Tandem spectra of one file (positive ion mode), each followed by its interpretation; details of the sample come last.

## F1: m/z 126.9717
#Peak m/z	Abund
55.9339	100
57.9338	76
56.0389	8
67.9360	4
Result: Reads as inorganic or metal-containing ion. This scan alone may not settle the call. Estimated probability 0.70. Elutes at 0.9 min.

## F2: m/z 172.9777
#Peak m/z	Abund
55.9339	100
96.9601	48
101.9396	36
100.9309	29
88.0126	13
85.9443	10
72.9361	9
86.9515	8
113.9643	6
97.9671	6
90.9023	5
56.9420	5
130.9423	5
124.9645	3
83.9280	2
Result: Reads as inorganic or metal-containing ion. Estimated probability 0.80. Elutes at 0.9 min.

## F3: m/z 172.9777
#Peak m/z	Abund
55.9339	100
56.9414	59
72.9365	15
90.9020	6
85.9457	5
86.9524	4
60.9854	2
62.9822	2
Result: Reads as inorganic or metal-containing ion. Estimated probability 0.80. Elutes at 0.9 min.

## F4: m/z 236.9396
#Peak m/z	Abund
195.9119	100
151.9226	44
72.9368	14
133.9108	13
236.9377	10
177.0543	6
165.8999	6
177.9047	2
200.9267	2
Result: Reads as inorganic or metal-containing ion. Estimated probability 0.80. Elutes at 0.9 min.

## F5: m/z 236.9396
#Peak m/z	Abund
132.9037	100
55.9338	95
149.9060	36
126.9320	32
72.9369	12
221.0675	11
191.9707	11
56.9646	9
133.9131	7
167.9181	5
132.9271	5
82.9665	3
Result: Reads as inorganic or metal-containing ion. Estimated probability 0.80. Elutes at 0.9 min.

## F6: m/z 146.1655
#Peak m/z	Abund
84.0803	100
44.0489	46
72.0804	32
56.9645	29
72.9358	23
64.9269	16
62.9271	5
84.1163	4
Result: Assigned ions: 72.0804 C4H10N+, 44.0489 C2H6N+. Likely formula C7H19N3 ([M+H]+, ion C7H20N3+). Some main peaks are unassigned, so the spectrum may be mixed. Elutes at 0.9 min.

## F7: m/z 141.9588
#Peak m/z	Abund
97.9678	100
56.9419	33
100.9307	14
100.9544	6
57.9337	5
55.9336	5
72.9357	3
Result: Reads as inorganic or metal-containing ion. Estimated probability 0.80. Elutes at 0.9 min.

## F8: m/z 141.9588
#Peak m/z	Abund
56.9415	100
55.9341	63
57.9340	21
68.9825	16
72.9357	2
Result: Reads as inorganic or metal-containing ion. Estimated probability 0.80. Elutes at 0.9 min.

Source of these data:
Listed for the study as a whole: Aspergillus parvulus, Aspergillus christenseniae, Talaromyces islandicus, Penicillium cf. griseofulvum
Mass spectrometer: 6545 Q-TOF LC/MS
Study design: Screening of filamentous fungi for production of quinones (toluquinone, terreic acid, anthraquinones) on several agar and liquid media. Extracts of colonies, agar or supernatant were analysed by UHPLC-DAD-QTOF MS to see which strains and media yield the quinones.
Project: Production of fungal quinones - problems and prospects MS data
